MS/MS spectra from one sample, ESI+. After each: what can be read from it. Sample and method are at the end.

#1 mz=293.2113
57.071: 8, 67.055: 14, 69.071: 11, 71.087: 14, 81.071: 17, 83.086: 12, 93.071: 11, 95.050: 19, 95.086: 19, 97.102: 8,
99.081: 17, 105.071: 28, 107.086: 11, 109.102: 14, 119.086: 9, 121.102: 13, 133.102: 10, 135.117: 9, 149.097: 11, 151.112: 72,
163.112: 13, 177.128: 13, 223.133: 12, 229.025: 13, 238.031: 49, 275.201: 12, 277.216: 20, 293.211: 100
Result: Likely formula C18H28O3 ([M+H]+, ion C18H29O3+). RT 12.4 min.
Peaks:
57.071 C4H9+
67.055 C5H7+
69.071 C5H9+
71.087 C5H11+
81.071 C6H9+
83.086 C6H11+
93.071 C7H9+
95.050 C6H7O+
95.086 C7H11+
97.102 C7H13+
99.081 C6H11O+
105.071 C8H9+
107.086 C8H11+
109.102 C8H13+
119.086 C9H11+
121.102 C9H13+
133.102 C10H13+
135.117 C10H15+
149.097 C10H13O+
151.112 C10H15O+
163.112 C11H15O+
177.128 C12H17O+
223.133 C13H19O3+ loss of C5H10
275.201 C18H27O2+ loss of H2O
293.211 C18H29O3+ precursor

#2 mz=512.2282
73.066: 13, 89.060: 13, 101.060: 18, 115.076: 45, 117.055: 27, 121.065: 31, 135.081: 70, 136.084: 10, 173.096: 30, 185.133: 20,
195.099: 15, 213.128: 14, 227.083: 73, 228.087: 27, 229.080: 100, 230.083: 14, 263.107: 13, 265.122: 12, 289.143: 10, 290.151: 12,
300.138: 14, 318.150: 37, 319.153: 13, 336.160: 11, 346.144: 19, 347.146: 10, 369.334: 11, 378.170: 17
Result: Low-mass fragments fit 135.081 C9H11O+, 121.065 C8H9O+, 117.055 C5H9O3+, 115.076 C6H11O2+, 101.060 C5H9O2+, 89.060 C4H9O2+. RT 12.4 min.

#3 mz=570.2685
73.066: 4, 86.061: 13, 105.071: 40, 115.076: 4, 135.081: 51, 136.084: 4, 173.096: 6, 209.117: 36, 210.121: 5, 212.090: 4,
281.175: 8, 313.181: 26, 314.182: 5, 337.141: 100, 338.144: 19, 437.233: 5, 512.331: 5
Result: Low-mass fragments fit 135.081 C9H11O+, 105.071 C8H9+, 86.061 C4H8NO+. RT 12.6 min.

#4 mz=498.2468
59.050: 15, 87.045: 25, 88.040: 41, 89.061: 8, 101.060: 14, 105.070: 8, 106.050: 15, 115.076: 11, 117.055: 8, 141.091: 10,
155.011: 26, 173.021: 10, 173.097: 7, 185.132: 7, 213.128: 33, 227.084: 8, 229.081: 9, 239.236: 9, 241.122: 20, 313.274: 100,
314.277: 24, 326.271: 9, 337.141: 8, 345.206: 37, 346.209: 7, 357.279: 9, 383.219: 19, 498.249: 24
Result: Low-mass fragments fit 117.055 C5H9O3+, 115.076 C6H11O2+, 106.050 C3H8NO3+, 105.070 C8H9+, 101.060 C5H9O2+, 89.061 C4H9O2+, 88.040 C3H6NO2+, 87.045 C4H7O2+. RT 12.7 min.

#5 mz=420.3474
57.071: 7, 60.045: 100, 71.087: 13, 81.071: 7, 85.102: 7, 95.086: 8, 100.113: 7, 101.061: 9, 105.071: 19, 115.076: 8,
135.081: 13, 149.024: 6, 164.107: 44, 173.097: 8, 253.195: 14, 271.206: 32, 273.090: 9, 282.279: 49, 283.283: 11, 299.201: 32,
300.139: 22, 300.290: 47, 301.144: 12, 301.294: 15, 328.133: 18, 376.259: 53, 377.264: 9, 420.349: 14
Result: Ion formula probably C26H46NO3+. This ion alone may not settle the call. RT 12.7 min.
Peaks:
57.071 C4H9+
60.045 C2H6NO+
71.087 C5H11+
81.071 C6H9+
85.102 C6H13+
95.086 C7H11+
100.113 C6H14N+
101.061 C5H9O2+
105.071 C8H9+
115.076 C6H11O2+
135.081 C9H11O+
149.024 C8H5O3+
164.107 C10H14NO+
173.097 C12H13O+
282.279 C18H36NO+
300.290 C18H38NO2+
420.349 C26H46NO3+ precursor

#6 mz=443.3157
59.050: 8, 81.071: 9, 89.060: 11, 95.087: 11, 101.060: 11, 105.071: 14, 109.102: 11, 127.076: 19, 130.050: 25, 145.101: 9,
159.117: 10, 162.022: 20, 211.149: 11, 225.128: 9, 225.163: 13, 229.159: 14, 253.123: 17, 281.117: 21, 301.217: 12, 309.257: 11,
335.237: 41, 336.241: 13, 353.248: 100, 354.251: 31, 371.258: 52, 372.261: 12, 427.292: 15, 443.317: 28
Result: Ion formula probably C28H43O4+. RT 12.7 min.
Peaks:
59.050 C3H7O+
81.071 C6H9+
95.087 C7H11+
101.060 C5H9O2+
105.071 C8H9+
109.102 C8H13+
127.076 C7H11O2+
145.101 C11H13+
159.117 C12H15+
211.149 C16H19+
225.128 C16H17O+
229.159 C16H21O+
301.217 C20H29O2+
353.248 C24H33O2+ loss of C4H10O2
371.258 C24H35O3+ loss of C4H8O
443.317 C28H43O4+ precursor

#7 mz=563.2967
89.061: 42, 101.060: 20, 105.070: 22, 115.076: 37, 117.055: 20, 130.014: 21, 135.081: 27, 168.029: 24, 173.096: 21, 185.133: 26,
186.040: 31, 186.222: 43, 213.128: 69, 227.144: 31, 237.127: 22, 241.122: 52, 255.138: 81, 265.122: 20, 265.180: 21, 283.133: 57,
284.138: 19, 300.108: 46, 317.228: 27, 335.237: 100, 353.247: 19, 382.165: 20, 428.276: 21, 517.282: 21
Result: Formula candidates: C29H43N2O9+, score 0.33. Low-mass fragments fit 135.081 C9H11O+, 117.055 C5H9O3+, 115.076 C6H11O2+, 105.070 C8H9+, 101.060 C5H9O2+, 89.061 C4H9O2+. Often a marker: 89.061 (polyethylene glycol unit); isomers are possible. RT 12.8 min.

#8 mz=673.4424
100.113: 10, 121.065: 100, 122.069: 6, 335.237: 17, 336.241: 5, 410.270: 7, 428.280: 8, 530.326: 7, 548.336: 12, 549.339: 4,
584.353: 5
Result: Formula candidates: C38H61N2O8+, score 0.27. Low-mass fragments fit 121.065 C8H9O+, 100.113 C6H14N+. RT 12.8 min.

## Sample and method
Organism: Fusarium fujikuroi
Instrument: Q Exactive
Medium: low-nitrogen ICI medium (6 mM NH4NO3)
Treatment: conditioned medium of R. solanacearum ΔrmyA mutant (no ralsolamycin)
Material: culture extract
Data set: Fusarium
